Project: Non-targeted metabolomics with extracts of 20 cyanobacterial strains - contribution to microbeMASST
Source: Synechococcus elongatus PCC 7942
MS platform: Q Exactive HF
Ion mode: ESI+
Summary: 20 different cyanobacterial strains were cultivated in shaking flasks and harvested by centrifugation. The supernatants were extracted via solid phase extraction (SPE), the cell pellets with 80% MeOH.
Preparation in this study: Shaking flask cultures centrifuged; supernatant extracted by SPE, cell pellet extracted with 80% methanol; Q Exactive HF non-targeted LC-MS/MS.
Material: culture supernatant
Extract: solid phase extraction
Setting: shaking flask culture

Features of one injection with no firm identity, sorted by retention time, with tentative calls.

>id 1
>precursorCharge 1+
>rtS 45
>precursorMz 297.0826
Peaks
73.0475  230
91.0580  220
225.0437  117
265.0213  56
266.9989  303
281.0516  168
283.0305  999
Likely iron adduct ion: FeC10H25O4S+.

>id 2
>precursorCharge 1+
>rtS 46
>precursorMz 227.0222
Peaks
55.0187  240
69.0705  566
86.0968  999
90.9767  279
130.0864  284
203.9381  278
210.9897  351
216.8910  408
Reads as inorganic or metal-containing ion. This scan alone may not settle the call.

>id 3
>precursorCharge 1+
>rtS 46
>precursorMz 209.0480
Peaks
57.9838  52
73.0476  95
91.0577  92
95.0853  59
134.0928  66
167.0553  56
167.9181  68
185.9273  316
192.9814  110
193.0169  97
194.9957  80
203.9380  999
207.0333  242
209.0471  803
Reads as inorganic or metal-containing ion. This scan alone may not settle the call.

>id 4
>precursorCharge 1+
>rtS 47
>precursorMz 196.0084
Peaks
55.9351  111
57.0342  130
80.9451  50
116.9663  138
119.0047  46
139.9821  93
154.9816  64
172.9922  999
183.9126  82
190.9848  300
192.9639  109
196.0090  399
Reads as inorganic or metal-containing ion.

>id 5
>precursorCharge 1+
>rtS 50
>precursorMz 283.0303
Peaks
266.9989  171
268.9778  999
Reads as inorganic or metal-containing ion.

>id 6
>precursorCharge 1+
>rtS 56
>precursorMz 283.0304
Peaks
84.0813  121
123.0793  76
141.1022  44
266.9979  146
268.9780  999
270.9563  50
Reads as inorganic or metal-containing ion.

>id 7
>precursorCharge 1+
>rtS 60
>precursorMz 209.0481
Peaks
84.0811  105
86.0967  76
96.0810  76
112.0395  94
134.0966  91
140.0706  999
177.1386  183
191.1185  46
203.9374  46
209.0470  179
Reads as siloxane background ion. This scan alone may not settle the call.

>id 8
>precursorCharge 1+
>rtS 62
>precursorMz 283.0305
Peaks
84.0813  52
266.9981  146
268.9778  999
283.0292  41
Reads as inorganic or metal-containing ion.

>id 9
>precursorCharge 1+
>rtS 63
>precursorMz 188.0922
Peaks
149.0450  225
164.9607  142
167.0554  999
Reads as siloxane background ion.

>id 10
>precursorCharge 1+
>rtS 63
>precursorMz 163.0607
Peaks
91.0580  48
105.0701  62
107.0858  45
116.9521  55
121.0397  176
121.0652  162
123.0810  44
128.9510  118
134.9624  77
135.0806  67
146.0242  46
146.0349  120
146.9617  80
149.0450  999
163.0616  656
Reads as siloxane background ion.

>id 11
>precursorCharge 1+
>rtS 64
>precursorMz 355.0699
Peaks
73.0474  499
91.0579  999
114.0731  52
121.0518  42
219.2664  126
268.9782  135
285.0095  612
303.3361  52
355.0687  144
Reads as siloxane background ion.

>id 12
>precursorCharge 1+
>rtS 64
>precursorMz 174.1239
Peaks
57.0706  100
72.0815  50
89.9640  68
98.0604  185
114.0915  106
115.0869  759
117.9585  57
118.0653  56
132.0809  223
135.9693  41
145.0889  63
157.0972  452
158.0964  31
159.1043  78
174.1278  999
Mass differences fit NH3 to 157.0972. Formula candidates: C7H16N3O2+ (score 0.89, explains 41%). Top candidate: [M+H]+ of C7H15N3O2. If C7H16N3O2+: peaks explained: 157.0972 C7H13N2O2+, 115.0869 C5H11N2O+, 114.0915 C6H12NO+, 98.0604 C5H8NO+, 72.0815 C4H10N+, 57.0706 C4H9+.

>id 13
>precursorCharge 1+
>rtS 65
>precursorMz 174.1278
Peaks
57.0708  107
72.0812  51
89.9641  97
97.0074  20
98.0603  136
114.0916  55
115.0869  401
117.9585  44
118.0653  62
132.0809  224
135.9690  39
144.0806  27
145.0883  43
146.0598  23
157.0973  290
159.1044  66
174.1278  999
Ion formula C12H16N+; adduct and structure open.

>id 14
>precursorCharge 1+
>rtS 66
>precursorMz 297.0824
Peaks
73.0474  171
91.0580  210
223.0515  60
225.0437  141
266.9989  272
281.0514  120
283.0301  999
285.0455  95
Likely iron adduct ion: FeC10H25O4S+.

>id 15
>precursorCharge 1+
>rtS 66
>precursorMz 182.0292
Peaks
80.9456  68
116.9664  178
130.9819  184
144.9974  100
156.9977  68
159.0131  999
Reads as inorganic or metal-containing ion. This scan alone may not settle the call.

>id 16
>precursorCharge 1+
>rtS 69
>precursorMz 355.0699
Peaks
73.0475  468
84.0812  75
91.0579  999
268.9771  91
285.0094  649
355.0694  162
Reads as siloxane background ion.

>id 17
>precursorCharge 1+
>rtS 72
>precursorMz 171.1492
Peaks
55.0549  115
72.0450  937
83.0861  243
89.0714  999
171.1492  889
C9H19N2O+; most likely C9H18N2O as [M+H]+. No structure assigned.
Peak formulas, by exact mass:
171.1492: C9H19N2O+ precursor
89.0714: C3H9N2O+
83.0861: C6H11+
72.0450: C3H6NO+
55.0549: C4H7+
Possible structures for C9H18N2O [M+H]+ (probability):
3-Cyclohexyl-1,1-dimethylurea, CN(C)C(=O)NC1CCCCC1 0.28
none of these 0.72

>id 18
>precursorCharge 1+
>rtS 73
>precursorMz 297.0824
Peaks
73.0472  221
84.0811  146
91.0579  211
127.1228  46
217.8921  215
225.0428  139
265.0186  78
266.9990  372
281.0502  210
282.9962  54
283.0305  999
Likely iron adduct ion: FeC10H25O4S+.

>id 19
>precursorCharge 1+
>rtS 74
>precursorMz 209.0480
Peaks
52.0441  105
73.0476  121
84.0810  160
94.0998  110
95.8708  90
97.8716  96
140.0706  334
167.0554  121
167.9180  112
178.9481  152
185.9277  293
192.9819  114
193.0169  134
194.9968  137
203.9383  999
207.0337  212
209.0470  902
Reads as inorganic or metal-containing ion. This scan alone may not settle the call.
